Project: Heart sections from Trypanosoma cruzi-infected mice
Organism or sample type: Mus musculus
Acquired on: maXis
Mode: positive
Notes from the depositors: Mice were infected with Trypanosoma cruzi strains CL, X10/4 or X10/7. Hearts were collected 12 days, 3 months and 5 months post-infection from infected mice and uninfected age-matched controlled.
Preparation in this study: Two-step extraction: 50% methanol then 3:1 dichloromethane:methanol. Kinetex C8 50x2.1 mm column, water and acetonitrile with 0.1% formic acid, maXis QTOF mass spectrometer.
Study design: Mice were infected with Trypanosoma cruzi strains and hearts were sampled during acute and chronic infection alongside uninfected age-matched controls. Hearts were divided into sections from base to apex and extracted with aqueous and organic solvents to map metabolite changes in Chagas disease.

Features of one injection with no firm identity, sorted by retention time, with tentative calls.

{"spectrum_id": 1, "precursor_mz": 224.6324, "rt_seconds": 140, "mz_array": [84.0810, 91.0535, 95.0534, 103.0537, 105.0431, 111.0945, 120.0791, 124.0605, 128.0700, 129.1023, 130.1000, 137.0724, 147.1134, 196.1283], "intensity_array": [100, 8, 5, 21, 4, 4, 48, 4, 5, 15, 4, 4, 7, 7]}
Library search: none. No formula scored well.

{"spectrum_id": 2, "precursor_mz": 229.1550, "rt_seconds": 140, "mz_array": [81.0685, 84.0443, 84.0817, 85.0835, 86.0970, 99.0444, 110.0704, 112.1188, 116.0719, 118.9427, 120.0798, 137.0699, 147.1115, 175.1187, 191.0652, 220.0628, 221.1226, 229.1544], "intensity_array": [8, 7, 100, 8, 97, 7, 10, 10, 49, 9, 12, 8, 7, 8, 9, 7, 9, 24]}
Ion C11H21N2O3+, likely [M+H]+ of C11H20N2O3; structure open. Likely class: Carboxylic acids and derivatives. Estimated probability 0.81.
Fragment ions: 229.1544 C11H21N2O3+ (precursor); 120.0798 C8H10N+; 99.0444 C5H7O2+; 86.0970 C5H12N+; 84.0817 C5H10N+; 84.0443 C4H6NO+

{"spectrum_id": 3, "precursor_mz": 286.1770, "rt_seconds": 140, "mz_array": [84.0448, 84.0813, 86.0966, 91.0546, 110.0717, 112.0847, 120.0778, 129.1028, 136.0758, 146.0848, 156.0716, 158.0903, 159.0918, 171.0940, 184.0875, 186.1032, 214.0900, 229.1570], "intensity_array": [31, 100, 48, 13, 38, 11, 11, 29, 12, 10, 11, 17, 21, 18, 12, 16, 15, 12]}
Tentative composition C13H24N3O4+. This spectrum alone may not be enough to confirm it. Estimated probability 0.64.
Fragment ions: 186.1032 C11H12N3+; 184.0875 C11H10N3+; 159.0918 C10H11N2+; 136.0758 C8H10NO+; 129.1028 C6H13N2O+; 110.0717 C5H8N3+; 91.0546 C7H7+; 86.0966 C5H12N+; 84.0813 C5H10N+; 84.0448 C4H6NO+

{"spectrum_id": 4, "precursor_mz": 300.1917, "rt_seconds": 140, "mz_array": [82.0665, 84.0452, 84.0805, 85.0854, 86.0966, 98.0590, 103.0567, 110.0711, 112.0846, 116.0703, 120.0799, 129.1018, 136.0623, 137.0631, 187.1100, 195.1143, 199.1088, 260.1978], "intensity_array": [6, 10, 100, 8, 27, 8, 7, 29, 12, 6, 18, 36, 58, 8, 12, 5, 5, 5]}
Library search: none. Tentative formulas, best first: C14H26N3O4+, score 0.30. Small ions: 120.0799 C8H10N+, 116.0703 C5H10NO2+, 86.0966 C5H12N+, 84.0805 C5H10N+, 84.0452 C4H6NO+.

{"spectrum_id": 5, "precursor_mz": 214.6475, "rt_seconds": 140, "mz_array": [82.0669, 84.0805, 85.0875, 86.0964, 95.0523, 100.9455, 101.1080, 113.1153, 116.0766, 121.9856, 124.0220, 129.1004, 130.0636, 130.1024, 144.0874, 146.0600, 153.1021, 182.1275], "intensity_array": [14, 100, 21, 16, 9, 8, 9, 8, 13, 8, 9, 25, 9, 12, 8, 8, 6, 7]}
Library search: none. No formula scored well.

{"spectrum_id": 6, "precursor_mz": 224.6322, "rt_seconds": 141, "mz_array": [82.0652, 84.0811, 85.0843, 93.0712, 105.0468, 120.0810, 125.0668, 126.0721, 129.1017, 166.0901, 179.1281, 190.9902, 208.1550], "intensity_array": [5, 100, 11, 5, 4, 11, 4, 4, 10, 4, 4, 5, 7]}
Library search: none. No formula scored well.

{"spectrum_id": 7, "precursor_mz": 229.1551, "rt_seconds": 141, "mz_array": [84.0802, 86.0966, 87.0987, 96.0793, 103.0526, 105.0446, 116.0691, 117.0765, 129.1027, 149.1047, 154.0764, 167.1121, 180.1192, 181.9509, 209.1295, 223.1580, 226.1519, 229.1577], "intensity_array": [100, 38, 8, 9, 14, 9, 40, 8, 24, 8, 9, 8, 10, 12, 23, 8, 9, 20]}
Tentative composition C11H21N2O3+. Likely class: Carboxylic acids and derivatives. Estimated probability 0.80.
Fragment ions: 129.1027 C6H13N2O+; 105.0446 C6H5N2+; 86.0966 C5H12N+; 84.0802 C5H10N+

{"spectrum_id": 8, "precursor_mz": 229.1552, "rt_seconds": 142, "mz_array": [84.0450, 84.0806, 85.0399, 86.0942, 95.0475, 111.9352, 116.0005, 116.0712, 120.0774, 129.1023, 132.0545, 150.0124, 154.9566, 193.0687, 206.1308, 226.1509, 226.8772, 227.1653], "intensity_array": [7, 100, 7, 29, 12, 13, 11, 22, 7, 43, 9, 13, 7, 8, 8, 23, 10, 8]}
Tentative composition C11H21N2O3+. Likely class: Carboxylic acids and derivatives. Estimated probability 0.53.
Fragment ions: 129.1023 C6H13N2O+; 116.0712 C5H10NO2+; 85.0399 C3H5N2O+; 84.0806 C5H10N+; 84.0450 C4H6NO+

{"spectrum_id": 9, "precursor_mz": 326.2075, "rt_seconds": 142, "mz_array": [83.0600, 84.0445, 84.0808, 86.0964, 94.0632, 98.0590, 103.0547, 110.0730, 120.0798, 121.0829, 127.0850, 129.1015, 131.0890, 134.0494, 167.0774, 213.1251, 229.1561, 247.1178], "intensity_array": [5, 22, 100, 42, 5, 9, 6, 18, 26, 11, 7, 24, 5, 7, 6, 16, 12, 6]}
Ion C16H28N3O4+, likely [M+H]+ of C16H27N3O4; structure open. This scan alone may not settle the call. Estimated probability 0.75.
Fragment ions: 229.1561 C14H19N3+•; 213.1251 C13H15N3+•; 129.1015 C6H13N2O+; 120.0798 C8H10N+; 103.0547 C8H7+; 98.0590 C5H8NO+; 86.0964 C5H12N+; 84.0808 C5H10N+; 84.0445 C4H6NO+; 83.0600 C4H7N2+
Ranked candidates for C16H27N3O4 [M+H]+: Ile-Pro-Pro, CCC(C)C(N)C(=O)N1CCCC1C(=O)N1CCCC1C(=O)O: 0.28; Leu-Pro-Pro, CC(C)CC(N)C(=O)N1CCCC1C(=O)N1CCCC1C(=O)O: 0.17; other: 0.55

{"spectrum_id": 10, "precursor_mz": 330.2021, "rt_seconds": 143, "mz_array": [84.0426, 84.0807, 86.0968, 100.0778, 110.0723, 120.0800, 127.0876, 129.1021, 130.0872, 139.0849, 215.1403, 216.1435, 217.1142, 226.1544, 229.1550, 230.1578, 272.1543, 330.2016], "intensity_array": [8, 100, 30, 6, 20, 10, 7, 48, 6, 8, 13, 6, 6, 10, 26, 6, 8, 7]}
Tentative composition C15H28N3O5+. Estimated probability 0.77.
Fragment ions: 330.2016 C15H28N3O5+ (precursor); 229.1550 C11H21N2O3+; 226.1544 C11H20N3O2+; 215.1403 C10H19N2O3+; 130.0872 C6H12NO2+; 129.1021 C6H13N2O+; 127.0876 C6H11N2O+; 120.0800 C8H10N+; 86.0968 C5H12N+; 84.0807 C5H10N+

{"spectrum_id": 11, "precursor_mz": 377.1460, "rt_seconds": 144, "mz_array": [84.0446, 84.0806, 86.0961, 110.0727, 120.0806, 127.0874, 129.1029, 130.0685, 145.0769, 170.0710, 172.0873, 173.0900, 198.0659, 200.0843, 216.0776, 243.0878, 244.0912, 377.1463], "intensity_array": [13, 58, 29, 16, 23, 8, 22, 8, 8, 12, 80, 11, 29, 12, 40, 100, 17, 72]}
Likely Riboflavin, Cc1cc2nc3c(=O)[nH]c(=O)nc-3n(CC(O)C(O)C(O)CO)c2cc1C (C17H20N4O6, [M+H]+). Likely class: Pteridines and derivatives. Estimated probability 0.78.
Fragment ions: 377.1463 C17H21N4O6+ (precursor); 243.0878 C12H11N4O2+ (*n1c2nc(=O)[nH]c(=O)c-2nc2cc(C)c(C)cc21); 200.0843 C13H12O2+•; 198.0659 C11H8N3O+; 172.0873 C10H10N3+; 170.0710 C10H8N3+; 145.0769 C9H9N2+; 129.1029 C6H13N2O+; 127.0874 C6H11N2O+; 120.0806 C8H10N+; 86.0961 C5H12N+; 84.0806 C5H10N+; 84.0446 C4H6NO+
Ranked candidates for C17H20N4O6 [M+H]+: Riboflavin, Cc1cc2nc3c(=O)[nH]c(=O)nc-3n(CC(O)C(O)C(O)CO)c2cc1C: 0.78; Cc1cc2nc3[nH]c(=O)n(CC(O)C(O)C(O)CO)c(=O)c3nc2cc1C: 0.07; Cc1cc2nc(-c3nnco3)c(=O)n(CC(O)C(O)C(O)CO)c2cc1C: 0.06; Cc1cccc2c1nc1c(=O)n(C)c(=O)nc-1n2CC(O)C(O)C(O)CO: 0.04; other: 0.05

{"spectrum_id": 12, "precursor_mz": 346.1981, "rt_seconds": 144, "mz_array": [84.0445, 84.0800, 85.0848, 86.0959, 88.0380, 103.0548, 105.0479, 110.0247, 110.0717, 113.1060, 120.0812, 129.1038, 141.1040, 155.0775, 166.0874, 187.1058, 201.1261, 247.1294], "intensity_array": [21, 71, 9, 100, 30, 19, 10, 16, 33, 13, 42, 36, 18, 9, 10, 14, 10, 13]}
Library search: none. No formula scored well. Small ions: 120.0812 C8H10N+, 103.0548 C8H7+, 86.0959 C5H12N+, 84.0800 C5H10N+, 84.0445 C4H6NO+.

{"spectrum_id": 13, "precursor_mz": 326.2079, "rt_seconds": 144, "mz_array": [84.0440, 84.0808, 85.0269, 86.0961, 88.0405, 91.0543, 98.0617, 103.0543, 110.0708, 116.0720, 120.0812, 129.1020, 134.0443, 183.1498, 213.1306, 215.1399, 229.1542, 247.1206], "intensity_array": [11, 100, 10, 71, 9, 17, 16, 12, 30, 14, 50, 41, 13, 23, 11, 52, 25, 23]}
Ion C16H28N3O4+, likely [M+H]+ of C16H27N3O4; structure open. This scan alone may not settle the call. Estimated probability 0.72.
Fragment ions: 247.1206 C14H17NO3+•; 229.1542 C11H21N2O3+ loss of C5H7NO; 215.1399 C10H19N2O3+; 183.1498 C10H19N2O+; 134.0443 C4H8NO4+; 129.1020 C6H13N2O+; 120.0812 C8H10N+; 110.0708 C5H8N3+; 103.0543 C8H7+; 91.0543 C7H7+; 86.0961 C5H12N+; 84.0808 C5H10N+; 84.0440 C4H6NO+
Ranked candidates for C16H27N3O4 [M+H]+: Ile-Pro-Pro, CCC(C)C(N)C(=O)N1CCCC1C(=O)N1CCCC1C(=O)O: 0.28; Leu-Pro-Pro, CC(C)CC(N)C(=O)N1CCCC1C(=O)N1CCCC1C(=O)O: 0.17; other: 0.55

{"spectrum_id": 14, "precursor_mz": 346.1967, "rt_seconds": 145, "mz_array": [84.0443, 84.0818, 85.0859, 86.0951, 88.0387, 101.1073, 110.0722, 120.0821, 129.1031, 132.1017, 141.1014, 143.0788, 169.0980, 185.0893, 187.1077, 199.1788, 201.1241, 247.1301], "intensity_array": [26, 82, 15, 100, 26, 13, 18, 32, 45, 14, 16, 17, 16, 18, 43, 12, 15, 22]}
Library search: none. No formula scored well. Small ions: 129.1031 C6H13N2O+, 101.1073 C5H13N2+, 88.0387 C3H6NO2+, 84.0443 C4H6NO+.

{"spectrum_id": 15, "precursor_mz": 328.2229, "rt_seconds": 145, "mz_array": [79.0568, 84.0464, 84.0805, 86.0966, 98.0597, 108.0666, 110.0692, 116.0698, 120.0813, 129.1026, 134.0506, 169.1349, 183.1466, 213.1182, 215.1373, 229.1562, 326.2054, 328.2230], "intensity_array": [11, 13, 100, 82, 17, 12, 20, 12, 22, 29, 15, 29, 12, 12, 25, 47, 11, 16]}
Tentative composition C16H30N3O4+. Likely class: Carboxylic acids and derivatives. Estimated probability 0.86.
Fragment ions: 328.2230 C16H30N3O4+ (precursor); 229.1562 C14H19N3+•; 129.1026 C6H13N2O+; 120.0813 C8H10N+; 116.0698 C5H10NO2+; 98.0597 C5H8NO+; 86.0966 C5H12N+; 84.0805 C5H10N+
